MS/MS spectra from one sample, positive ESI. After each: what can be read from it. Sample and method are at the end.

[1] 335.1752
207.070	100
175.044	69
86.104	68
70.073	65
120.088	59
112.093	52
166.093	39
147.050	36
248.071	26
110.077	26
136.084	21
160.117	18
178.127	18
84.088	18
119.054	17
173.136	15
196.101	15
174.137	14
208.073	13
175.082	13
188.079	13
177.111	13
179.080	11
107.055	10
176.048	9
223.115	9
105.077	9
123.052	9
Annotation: Tentative composition C16H23N4O4+. This scan alone may not settle the call. Elutes at 3.4 min.

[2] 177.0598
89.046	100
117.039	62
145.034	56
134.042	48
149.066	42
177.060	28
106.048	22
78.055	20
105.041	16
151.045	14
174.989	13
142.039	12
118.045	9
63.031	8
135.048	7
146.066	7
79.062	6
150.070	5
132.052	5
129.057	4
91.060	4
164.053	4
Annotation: Tentative composition C7H13O3S+. This scan alone may not settle the call. Some main peaks are unassigned, so the spectrum may be mixed. Elutes at 3.5 min.

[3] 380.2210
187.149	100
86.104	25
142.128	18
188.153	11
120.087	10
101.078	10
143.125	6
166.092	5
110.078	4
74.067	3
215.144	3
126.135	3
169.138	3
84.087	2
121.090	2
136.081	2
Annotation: C19H30N3O5+; most likely C19H29N3O5 as [M+H]+. No structure assigned. Likely class: Polypeptides. Estimated probability 0.92. Elutes at 3.5 min.
Structure candidates for C19H29N3O5 [M+H]+, most likely first: Thr-Leu-Phe, CC(C)CC(NC(=O)C(N)C(C)O)C(=O)NC(Cc1ccccc1)C(=O)O 12% | Thr-Ile-Phe, CCC(C)C(NC(=O)C(N)C(C)O)C(=O)NC(Cc1ccccc1)C(=O)O 11% | other 77%

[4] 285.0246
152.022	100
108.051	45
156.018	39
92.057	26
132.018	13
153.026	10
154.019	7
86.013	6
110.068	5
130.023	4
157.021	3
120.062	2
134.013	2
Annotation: Tentative composition C10H10ClN4O2S+. Elutes at 3.5 min.

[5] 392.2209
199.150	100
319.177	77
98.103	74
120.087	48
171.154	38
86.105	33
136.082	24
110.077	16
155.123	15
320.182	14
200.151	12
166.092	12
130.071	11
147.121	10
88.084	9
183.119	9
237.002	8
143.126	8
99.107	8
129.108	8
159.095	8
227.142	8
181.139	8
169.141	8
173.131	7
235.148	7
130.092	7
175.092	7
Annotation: Tentative composition C20H30N3O5+. This scan alone may not settle the call. Elutes at 3.5 min.

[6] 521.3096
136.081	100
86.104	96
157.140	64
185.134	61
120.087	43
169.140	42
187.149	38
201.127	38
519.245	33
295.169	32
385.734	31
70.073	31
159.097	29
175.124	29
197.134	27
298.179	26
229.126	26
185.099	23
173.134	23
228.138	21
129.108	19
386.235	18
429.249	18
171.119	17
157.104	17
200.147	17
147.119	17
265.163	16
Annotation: By mass alone: 173.134 C13H17+, 171.119 C13H15+. Elutes at 3.4 min.

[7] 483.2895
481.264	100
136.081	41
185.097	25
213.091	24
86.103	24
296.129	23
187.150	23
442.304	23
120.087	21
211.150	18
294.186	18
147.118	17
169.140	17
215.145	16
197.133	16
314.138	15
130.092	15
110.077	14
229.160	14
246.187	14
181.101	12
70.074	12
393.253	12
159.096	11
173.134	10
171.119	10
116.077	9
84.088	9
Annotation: By mass alone: 173.134 C13H17+, 171.119 C13H15+, 147.118 C11H15+. Elutes at 3.4 min.

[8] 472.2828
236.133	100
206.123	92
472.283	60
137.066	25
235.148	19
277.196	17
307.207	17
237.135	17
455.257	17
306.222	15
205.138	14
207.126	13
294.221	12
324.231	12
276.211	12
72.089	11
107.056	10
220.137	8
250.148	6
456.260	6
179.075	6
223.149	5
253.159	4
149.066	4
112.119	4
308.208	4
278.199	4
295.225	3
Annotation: Peaks explained: 455.257 C26H35N2O5+, 307.207 C22H27O+, 277.196 C21H25+, 235.148 C18H19+. Tentative composition C26H38N3O5+. Estimated probability 0.64. Elutes at 3.5 min.
Structure candidates for C26H37N3O5 [M+H]+, most likely first: COc1cc(CCC(=O)NCCCN(CCCCN)C(=O)CCc2ccc(O)cc2)ccc1O (in silico) 7% | COc1cc(CCC(=O)NCCCCNCCCNC(=O)CCc2ccc(O)cc2)ccc1O (in silico) 3% | other 90%

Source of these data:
Organism or sample type: Mus musculus
MS platform: impact
Run details: extract: 50% methanol; health: healthy; treatment: uninfected control; time: day 14 post-infection; infection phase: post; material: feces; method: LC-MS C18 positive ESI, maXis Impact; latitude and longitude as deposited: 32.84 N, 117.26 W
Accession: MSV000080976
